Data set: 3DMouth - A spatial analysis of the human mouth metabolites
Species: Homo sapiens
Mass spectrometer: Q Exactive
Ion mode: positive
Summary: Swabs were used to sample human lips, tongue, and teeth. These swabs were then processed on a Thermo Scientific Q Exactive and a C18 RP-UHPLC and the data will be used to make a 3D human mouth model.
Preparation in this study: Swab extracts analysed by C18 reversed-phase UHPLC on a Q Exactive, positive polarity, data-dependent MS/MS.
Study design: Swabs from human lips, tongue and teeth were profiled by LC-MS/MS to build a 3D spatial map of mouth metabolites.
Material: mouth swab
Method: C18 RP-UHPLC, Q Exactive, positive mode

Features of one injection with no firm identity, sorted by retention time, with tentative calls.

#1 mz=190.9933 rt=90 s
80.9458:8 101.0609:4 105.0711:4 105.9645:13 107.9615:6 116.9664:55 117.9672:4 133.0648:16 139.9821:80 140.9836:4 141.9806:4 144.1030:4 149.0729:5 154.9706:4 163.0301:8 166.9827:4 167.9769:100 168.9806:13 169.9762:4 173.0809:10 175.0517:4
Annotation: Reads as inorganic or metal-containing ion.

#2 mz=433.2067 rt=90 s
83.0497:7[C5H7O+] 111.0443:14[C6H7O2+] 127.0754:4[C7H11O2+] 129.0547:4[C6H9O3+] 155.0702:100 156.0736:11 173.0807:22 217.1068:15[C10H17O5+] 389.1800:8[C18H29O9+] 433.2065:34[C20H33O10+ (precursor)]
Annotation: Tentatively 1,4,7,14,17,20-hexaoxacyclohexacosane-8,13,21,26-tetrone, O=C1CCCCC(=O)OCCOCCOC(=O)CCCCC(=O)OCCOCCO1 (C20H32O10, [M+H]+). Likely class: Carboxylic acids and derivatives.
Chance of each structure for C20H32O10 [M+H]+: 1,4,7,14,17,20-hexaoxacyclohexacosane-8,13,21,26-tetrone, O=C1CCCCC(=O)OCCOCCOC(=O)CCCCC(=O)OCCOCCO1: 0.67; other: 0.33

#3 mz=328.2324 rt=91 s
89.0601:78[C4H9O2+] 133.0859:69 177.1124:26[C8H17O4+] 263.9087:3 283.1240:3 283.1470:6 283.1745:100[C12H27O7+] 284.1833:12
Annotation: Tentatively CCOCCOCCOCCOCCOCCOCCO (C14H30O7, [M+NH4]+). Likely class: Organooxygen compounds.
Chance of each structure for C14H30O7 [M+NH4]+: CCOCCOCCOCCOCCOCCOCCO: 0.62; other: 0.38

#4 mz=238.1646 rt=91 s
89.0602:86[C4H9O2+] 90.0643:3 107.0715:3 125.0153:6 133.0859:100 134.0893:8 149.0722:3 221.1380:39[C10H21O5+] 222.1447:5 238.1648:9[C10H24NO5+ (precursor)]
Annotation: Tentatively 15-Crown-5, C1COCCOCCOCCOCCO1 (C10H20O5, [M+NH4]+). Likely class: Organooxygen compounds.
Chance of each structure: 15-Crown-5, C1COCCOCCOCCOCCO1 as [M+NH4]+: 0.59; 2-[2-[2-[2-(2-aminoethoxy)ethoxy]ethoxy]ethoxy]ethanol, NCCOCCOCCOCCOCCO as [M+H]+: 0.05; other: 0.36

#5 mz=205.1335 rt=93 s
83.0865:1[C6H11+] 84.9611:1 87.0450:1 107.0079:1 117.0561:1 129.0556:1 130.1432:1 147.0815:2[C10H11O+] 149.0268:1 150.0654:1 155.9767:1 161.1072:11[C10H13N2+] 162.1138:1 163.9423:3 181.9530:1 187.1242:1[C12H15N2+] 189.0682:3 189.8064:1 190.0743:1 196.9332:1 205.1333:100[C12H17N2O+ (precursor)]
Annotation: Ion C12H17N2O+, likely [M+H]+ of C12H16N2O; structure open. A better scan would help confirm this.

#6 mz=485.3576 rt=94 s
84.0819:3 102.0917:100[C5H12NO+] 103.0960:5 123.1182:8[C9H15+] 184.1724:3 302.2006:11[C15H28NO5+ (piece *OC(=O)CCC(=O)OC1CC(C)(C)N(CCO)C(C)(C)C1)] 485.3574:73[C26H49N2O6+ (precursor)]
Annotation: Likely CC1(C)CC(OC(=O)CCC(=O)OC2CC(C)(C)N(CCO)C(C)(C)C2)CC(C)(C)N1CCO (C26H48N2O6, [M+H]+). Likely class: Piperidines.
Chance of each structure for C26H48N2O6 [M+H]+: CC1(C)CC(OC(=O)CCC(=O)OC2CC(C)(C)N(CCO)C(C)(C)C2)CC(C)(C)N1CCO: 0.72; CCON1C(C)(C)CC(OC(=O)CCC(=O)OC2CC(C)(C)N(OCC)C(C)(C)C2)CC1(C)C: 0.04; other: 0.24

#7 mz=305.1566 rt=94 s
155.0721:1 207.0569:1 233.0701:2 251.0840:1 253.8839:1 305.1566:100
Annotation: Best ion formula, uncertain: C12H26NaO7+. A better scan would help confirm this.

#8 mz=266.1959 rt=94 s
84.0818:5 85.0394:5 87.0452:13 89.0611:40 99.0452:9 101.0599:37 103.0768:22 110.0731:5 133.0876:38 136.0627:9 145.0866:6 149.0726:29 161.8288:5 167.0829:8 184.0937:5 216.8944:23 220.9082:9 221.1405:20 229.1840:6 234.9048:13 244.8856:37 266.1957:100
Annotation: Precursor loses C2H7N to 221.1405. By mass alone: 89.0611 C4H9O2+, 85.0394 C3H5N2O+, 84.0818 C5H10N+. Possible markers: 89.0611 (polyethylene glycol unit).
